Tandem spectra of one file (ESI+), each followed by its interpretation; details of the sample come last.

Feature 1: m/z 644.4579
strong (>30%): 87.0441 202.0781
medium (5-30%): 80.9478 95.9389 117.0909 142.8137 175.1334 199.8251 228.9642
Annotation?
Tentative composition C31H66NO12+. This spectrum alone may not be enough to confirm it. Retention time: 2.6 min. CE 23.
Peak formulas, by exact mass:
- 202.0781 C16H10+•
- 175.1334 C9H19O3+
- 117.0909 C6H13O2+
- 87.0441 C4H7O2+

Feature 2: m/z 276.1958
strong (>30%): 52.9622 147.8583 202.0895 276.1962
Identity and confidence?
Tentative composition C17H26NO2+. Much of the strong signal is not assigned to this ion. Retention time: 28.5 min. CE 23.

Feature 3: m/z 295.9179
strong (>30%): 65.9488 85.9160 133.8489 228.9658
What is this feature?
Likely inorganic or metal-containing ion. The spectrum may be mixed. Retention time: 28.3 min. CE 23.

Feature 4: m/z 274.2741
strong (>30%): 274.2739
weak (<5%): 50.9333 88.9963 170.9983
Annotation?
Tentative composition C16H36NO2+. Retention time: 14.3 min. CE 23.

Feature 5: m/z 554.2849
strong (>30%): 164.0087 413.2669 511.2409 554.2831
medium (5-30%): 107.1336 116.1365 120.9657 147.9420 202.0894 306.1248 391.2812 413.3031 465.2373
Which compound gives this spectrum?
Likely formula C26H46NO8P ([M+Na]+, ion C26H46NNaO8P+). Retention time: 4.8 min. CE 23.

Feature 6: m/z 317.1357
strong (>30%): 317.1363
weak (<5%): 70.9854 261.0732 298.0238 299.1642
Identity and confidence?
Tentative composition C16H22NaO5+. Retention time: 1.9 min. CE 23.

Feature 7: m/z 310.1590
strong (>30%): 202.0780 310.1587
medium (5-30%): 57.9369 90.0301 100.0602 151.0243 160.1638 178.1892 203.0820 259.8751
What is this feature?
Formula candidates: C23H20N+ 0.11. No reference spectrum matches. Retention time: 3.9 min. CE 23.

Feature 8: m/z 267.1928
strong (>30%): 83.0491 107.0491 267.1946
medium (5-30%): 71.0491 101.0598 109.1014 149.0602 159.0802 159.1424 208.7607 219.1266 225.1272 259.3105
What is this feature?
No confident formula. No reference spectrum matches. The spectrum may be mixed. Retention time: 2.6 min. CE 23.

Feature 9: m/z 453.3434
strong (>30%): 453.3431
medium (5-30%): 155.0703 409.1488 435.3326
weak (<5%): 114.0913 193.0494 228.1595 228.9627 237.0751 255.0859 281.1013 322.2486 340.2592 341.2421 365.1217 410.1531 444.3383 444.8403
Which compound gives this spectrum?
Precursor loses H2O to 435.3326. No confident formula. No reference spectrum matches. Retention time: 1.7 min. CE 23.

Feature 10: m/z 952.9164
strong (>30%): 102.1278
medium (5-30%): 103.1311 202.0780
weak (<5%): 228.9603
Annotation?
Tentative composition C60H120NO6+. What was isolated is the M+2 isotope of that ion. Retention time: 12.8 min. CE 23.

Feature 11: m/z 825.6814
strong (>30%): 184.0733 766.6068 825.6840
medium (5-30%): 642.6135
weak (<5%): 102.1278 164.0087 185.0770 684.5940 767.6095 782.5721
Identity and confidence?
Probably SM 41:0;O2, C46H95N2O6P, as [M+Na]+. Retention time: 8.8 min. CE 23.
Peak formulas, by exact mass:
- 825.6840 C46H95N2NaO6P+ precursor
- 766.6068 C43H86NNaO6P+ loss of C3H9N

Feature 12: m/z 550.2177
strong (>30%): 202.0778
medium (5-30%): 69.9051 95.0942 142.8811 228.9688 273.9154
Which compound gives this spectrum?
No confident formula. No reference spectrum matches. Retention time: 29.4 min. CE 23.

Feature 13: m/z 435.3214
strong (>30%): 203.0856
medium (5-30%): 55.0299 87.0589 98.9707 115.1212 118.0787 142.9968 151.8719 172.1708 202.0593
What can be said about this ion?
Formula candidates: C25H43N2O4+ 0.10. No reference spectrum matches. Retention time: 5.8 min. CE 23.

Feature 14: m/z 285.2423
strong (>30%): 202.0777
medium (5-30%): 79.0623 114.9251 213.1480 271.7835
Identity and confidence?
Tentative composition C17H33O3+. The spectrum may be mixed. Retention time: 3.1 min. CE 23.

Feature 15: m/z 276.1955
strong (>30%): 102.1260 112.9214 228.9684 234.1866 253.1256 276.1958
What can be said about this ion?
Tentative composition C17H26NO2+. This scan alone may not settle the call. Much of the strong signal is not assigned to this ion. Retention time: 23.0 min. CE 23.

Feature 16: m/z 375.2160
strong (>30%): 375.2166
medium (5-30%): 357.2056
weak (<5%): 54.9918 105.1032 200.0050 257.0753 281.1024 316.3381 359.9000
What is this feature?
Tentative composition C22H31O5+. Retention time: 1.7 min. CE 23.

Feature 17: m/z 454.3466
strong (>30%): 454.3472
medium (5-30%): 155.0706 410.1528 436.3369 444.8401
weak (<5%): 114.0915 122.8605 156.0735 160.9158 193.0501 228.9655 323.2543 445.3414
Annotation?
Precursor loses H2O to 436.3369. No confident formula. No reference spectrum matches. Retention time: 1.7 min. CE 23.

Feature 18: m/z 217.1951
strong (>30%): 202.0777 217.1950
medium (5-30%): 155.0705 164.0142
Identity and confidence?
Tentative composition C16H25+. This ion alone may not settle the call. The spectrum may be mixed. Retention time: 3.4 min. CE 23.

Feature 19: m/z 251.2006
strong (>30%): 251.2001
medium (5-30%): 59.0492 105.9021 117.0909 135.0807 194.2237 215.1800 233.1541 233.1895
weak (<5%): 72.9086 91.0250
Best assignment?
Tentative composition C16H27O2+. The spectrum may be mixed. Retention time: 2.2 min. CE 23.
Peak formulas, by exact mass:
- 251.2001 C16H27O2+ precursor
- 233.1895 C16H25O+ loss of H2O
- 215.1800 C16H23+ loss of 2 H2O
- 135.0807 C9H11O+
- 117.0909 C6H13O2+
- 59.0492 C3H7O+

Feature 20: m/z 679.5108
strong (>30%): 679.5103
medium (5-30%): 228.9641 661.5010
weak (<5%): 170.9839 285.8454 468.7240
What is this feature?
Tentative composition C36H67N6O6+. This ion alone may not settle the call. Retention time: 1.6 min. CE 23.

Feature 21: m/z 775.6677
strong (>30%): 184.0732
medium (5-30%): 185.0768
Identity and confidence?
Probably SM 39:0;O2, C44H91N2O6P, as [M+H]+. The spectrum may be mixed. Retention time: 8.3 min. CE 23.
Peak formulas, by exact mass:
- 184.0732 C5H15NO4P+

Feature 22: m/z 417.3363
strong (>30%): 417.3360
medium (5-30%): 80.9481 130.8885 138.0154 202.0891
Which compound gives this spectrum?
Tentative composition C27H45O3+. This scan alone may not settle the call. Retention time: 3.0 min. CE 23.

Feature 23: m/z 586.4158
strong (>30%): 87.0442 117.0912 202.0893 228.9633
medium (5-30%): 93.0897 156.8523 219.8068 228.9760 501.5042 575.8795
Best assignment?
No confident formula. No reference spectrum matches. Retention time: 2.4 min. CE 23.

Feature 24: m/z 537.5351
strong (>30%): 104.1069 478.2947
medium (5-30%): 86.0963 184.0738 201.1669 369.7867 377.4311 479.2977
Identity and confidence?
The ion is C34H69N2O2+. This scan alone may not settle the call. The spectrum may be mixed. Retention time: 5.3 min. CE 23.

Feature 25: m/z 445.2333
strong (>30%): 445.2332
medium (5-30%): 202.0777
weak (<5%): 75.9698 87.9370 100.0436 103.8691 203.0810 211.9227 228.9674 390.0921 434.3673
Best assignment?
Formula candidates: C24H33N2O6+ 0.09. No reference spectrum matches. Retention time: 21.9 min. CE 23.

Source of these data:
Sample origin: Homo sapiens
MS platform: Thermo Orbitrap Exploris 240
Time: 48 hours post infection
Strain: HFF-hTERT fibroblasts
Material: cultured fibroblast cells
Treatment: mock infection
This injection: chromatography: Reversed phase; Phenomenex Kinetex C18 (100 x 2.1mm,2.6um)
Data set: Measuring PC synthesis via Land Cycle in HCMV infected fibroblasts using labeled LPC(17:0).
